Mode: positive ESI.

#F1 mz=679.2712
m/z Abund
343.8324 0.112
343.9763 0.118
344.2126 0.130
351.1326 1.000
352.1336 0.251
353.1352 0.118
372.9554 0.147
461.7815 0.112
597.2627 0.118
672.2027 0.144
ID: [2M+Na]+ of C18H20N2O4; best candidate, uncertain: COc1cc2c(cc1OC)CN(C(=O)Cn1ccccc1=O)CC2. This ion alone may not settle the call. tR 3.5 min.

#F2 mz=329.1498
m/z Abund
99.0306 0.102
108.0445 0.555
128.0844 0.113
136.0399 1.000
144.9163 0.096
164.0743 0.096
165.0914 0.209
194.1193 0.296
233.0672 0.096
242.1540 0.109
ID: Likely COc1cc2c(cc1OC)CN(C(=O)Cn1ccccc1=O)CC2 (C18H20N2O4, [M+H]+). tR 3.5 min.
Possible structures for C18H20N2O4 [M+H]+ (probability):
- COc1cc2c(cc1OC)CN(C(=O)Cn1ccccc1=O)CC2 0.72
- other 0.28
Annotated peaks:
- 242.1540 C16H20NO+ (C2HNO3 lost)
- 194.1193 C11H16NO2+ (*N1CCc2cc(OC)c(OC)cc2C1)
- 165.0914 C10H13O2+
- 136.0399 C7H6NO2+ (*C(=O)Cn1ccccc1=O)
- 108.0445 C6H6NO+ (*Cn1ccccc1=O)

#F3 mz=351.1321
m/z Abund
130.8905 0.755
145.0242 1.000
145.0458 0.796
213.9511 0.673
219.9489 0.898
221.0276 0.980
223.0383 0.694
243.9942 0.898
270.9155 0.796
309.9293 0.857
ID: Ion formula C18H20N2NaO4+; adduct and structure open. This ion alone may not settle the call. Much of the strong signal is not assigned to this ion. tR 3.6 min.

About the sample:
MS platform: maXis
Study design: Spectral library of NIH Natural Product Library compounds, each acquired as a single pure compound at 10 µM in methanol by LC-MS/MS. There is no biological comparison; the runs serve as reference spectra.
Method: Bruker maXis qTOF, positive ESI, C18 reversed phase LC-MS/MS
Material: natural product library compound MLS001048998
Run type: standard
Study: NIH Natural Products Library
Repository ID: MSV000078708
